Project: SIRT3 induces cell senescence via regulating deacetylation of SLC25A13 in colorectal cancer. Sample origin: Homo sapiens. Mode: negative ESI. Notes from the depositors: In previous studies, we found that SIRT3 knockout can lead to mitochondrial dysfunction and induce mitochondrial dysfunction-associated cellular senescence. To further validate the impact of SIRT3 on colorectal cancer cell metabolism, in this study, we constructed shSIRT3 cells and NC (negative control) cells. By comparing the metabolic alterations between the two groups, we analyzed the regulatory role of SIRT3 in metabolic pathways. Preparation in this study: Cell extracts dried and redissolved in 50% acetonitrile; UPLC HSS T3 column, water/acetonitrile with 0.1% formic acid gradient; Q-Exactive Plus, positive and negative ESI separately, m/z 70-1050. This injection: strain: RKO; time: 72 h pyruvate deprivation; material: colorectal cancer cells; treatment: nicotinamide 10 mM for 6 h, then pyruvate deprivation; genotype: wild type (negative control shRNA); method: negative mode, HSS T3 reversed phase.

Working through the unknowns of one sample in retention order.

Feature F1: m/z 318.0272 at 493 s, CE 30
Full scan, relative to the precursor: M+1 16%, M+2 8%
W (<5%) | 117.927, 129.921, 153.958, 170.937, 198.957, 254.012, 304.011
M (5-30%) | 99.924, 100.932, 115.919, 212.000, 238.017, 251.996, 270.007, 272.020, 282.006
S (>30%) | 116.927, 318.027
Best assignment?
Reads as inorganic or metal-containing ion.

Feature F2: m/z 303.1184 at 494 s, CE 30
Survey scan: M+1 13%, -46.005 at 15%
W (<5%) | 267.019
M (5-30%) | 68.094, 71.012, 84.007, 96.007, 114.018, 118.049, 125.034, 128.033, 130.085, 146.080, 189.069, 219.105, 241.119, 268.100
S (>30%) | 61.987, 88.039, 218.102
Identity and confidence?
Tentative composition C12H19N2O7-.

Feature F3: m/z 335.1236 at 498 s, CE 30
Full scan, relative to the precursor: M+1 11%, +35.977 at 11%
W (<5%) | 74.023, 127.050, 159.091 [C10H11N2-], 257.093, 335.127
M (5-30%) | 101.023, 116.049, 164.070 [C9H10NO2-], 183.092 [C12H11N2-], 204.084, 245.092 [C13H13N2O3- (C3H6O3 lost)], 267.072, 318.108
S (>30%) | 203.081 [C11H11N2O2-], 301.082 [C15H13N2O5- (CH6O lost)]
What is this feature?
Tentative composition C16H19N2O6-.

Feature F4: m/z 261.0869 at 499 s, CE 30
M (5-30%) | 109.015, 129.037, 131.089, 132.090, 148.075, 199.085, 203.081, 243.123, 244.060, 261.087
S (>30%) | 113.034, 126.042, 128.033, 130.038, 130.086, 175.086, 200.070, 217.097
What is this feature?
Composition C13H13N2O4-; not identified further. This scan alone may not settle the call. The spectrum may be mixed.

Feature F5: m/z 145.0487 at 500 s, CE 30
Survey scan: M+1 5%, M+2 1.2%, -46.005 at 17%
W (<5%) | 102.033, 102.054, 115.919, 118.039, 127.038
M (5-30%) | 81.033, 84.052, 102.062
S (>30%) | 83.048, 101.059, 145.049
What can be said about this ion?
Losses from the precursor: CO2 to 101.059, CH2O2 + H2O to 81.033. No confident formula. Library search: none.

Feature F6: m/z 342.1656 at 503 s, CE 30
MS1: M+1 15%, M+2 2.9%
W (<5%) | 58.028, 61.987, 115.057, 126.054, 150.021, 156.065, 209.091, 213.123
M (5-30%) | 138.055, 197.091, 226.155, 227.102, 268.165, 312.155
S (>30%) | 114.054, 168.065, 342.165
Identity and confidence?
Likely formula C15H25N3O6 ([M-H]-, ion C15H24N3O6-).

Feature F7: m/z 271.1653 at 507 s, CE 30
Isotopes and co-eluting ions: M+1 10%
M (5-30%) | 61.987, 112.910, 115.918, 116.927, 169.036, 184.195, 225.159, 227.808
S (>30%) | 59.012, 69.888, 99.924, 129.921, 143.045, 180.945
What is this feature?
Losses from the precursor: CH2O2 to 225.159. No confident formula. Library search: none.

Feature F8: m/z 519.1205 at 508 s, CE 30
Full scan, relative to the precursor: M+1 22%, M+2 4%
W (<5%) | 99.054, 167.044, 185.055, 197.055
M (5-30%) | 74.023, 128.033, 146.044 [C5H8NO4-], 160.005 [C5H6NO3S-], 177.032 [C5H9N2O3S-], 179.044 [C8H7N2O3-], 210.087 [C9H12N3O3-], 254.077, 288.065 [C18H10NO3-], 307.078, 475.131 [C18H27N4O7S2- (CO2 lost)]
S (>30%) | 143.044 [C5H7N2O3-], 272.088, 306.075
Best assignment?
Likely formula C19H28N4O9S2 ([M-H]-, ion C19H27N4O9S2-). Likely class: Carboxylic acids and derivatives.

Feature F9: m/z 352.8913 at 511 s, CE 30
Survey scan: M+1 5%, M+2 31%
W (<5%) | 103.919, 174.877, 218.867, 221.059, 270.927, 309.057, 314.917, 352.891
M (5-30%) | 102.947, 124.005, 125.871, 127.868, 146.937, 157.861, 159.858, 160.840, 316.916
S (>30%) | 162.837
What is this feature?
Reads as inorganic or metal-containing ion.

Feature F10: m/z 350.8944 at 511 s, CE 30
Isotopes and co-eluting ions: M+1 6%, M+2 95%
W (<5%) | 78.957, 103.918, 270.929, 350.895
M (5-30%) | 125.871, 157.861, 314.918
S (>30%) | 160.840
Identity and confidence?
Reads as inorganic or metal-containing ion.

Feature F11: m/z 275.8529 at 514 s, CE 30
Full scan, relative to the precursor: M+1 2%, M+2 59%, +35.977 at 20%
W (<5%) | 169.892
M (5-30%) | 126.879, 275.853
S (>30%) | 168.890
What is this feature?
Reads as inorganic or metal-containing ion.

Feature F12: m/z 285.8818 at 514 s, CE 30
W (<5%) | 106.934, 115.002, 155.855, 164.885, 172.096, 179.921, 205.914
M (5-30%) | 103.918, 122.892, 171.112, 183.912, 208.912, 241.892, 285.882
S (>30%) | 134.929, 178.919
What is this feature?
Reads as inorganic or metal-containing ion.

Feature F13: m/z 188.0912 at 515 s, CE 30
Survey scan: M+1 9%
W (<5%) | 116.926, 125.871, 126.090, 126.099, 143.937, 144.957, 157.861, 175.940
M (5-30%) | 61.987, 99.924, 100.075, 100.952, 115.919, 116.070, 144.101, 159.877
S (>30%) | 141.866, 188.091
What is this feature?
Tentative composition C8H14NO4-. This scan alone may not settle the call.

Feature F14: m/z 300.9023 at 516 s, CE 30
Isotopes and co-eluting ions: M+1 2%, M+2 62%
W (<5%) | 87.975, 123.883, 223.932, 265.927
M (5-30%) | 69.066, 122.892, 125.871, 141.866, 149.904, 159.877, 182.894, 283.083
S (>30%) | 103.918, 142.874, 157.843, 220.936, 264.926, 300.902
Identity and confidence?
Reads as inorganic or metal-containing ion.

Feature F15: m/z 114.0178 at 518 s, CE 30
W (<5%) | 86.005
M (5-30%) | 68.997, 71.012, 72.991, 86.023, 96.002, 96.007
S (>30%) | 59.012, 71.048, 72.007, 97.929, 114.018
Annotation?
Losses from the precursor: H2O to 96.007, C2H2O to 72.007, HNCO to 71.012, CH3NO to 68.997. No confident formula. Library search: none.

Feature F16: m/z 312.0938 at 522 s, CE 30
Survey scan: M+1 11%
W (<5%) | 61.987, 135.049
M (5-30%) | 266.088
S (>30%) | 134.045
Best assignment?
No confident formula. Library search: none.

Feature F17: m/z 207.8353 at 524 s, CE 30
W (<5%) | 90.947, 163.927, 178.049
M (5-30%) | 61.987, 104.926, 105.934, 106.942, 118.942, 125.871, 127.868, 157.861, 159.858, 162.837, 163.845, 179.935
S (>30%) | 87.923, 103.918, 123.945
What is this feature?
Reads as inorganic or metal-containing ion. The spectrum may be mixed.

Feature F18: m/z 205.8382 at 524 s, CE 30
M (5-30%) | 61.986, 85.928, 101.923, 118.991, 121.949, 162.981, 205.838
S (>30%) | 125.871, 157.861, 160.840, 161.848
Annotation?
Reads as inorganic or metal-containing ion.

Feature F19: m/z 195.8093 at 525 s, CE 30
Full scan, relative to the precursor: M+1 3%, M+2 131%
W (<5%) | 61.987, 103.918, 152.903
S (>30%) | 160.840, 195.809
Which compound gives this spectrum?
Reads as inorganic or metal-containing ion. This scan alone may not settle the call.

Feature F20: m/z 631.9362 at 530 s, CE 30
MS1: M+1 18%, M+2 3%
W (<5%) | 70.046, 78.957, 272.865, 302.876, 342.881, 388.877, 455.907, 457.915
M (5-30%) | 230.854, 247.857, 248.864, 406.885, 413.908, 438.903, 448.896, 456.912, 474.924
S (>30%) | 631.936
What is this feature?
Reads as inorganic or metal-containing ion.

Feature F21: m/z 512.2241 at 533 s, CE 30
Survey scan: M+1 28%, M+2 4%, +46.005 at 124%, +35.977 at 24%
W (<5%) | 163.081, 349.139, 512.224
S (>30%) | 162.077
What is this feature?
[M-H]- of C24H31N7O6; best candidate, uncertain: N-Acetylpuromycin, COc1ccc(CC(NC(C)=O)C(=O)NC2C(CO)OC(n3cnc4c(N(C)C)ncnc43)C2O)cc1.
Candidates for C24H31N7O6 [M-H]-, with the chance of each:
- N-Acetylpuromycin, COc1ccc(CC(NC(C)=O)C(=O)NC2C(CO)OC(n3cnc4c(N(C)C)ncnc43)C2O)cc1 (0.69)
- not listed (0.31)

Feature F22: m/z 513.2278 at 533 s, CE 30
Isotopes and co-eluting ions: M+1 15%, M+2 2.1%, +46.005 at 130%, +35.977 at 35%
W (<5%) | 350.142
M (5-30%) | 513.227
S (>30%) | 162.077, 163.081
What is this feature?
[M-H]- of C24H31N7O6; best candidate, uncertain: N-Acetylpuromycin, COc1ccc(CC(NC(C)=O)C(=O)NC2C(CO)OC(n3cnc4c(N(C)C)ncnc43)C2O)cc1. Likely class: Purine nucleosides. The selected precursor is its M+1 isotope peak.

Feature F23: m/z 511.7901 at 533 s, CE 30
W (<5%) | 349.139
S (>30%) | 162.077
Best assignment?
Reads as inorganic or metal-containing ion. This scan alone may not settle the call. The spectrum may be mixed.

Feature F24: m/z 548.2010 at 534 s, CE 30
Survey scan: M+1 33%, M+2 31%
W (<5%) | 78.957, 163.081, 171.004 [C5H3N2O5-], 214.047, 349.139
M (5-30%) | 470.168 [C22H25ClN7O3- (C2H6O3 lost)], 512.224 [C24H30N7O6- (HCl lost)], 513.227
S (>30%) | 162.077
What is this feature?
[M+Cl]- of C24H31N7O6; best candidate, uncertain: N-Acetylpuromycin, COc1ccc(CC(NC(C)=O)C(=O)NC2C(CO)OC(n3cnc4c(N(C)C)ncnc43)C2O)cc1.
Candidates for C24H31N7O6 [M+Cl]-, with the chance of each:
- N-Acetylpuromycin, COc1ccc(CC(NC(C)=O)C(=O)NC2C(CO)OC(n3cnc4c(N(C)C)ncnc43)C2O)cc1 (0.58)
- not listed (0.42)

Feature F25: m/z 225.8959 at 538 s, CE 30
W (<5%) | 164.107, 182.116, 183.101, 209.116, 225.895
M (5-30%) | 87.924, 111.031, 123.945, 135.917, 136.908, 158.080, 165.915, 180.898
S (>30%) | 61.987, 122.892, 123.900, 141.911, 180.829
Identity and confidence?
Reads as inorganic or metal-containing ion.
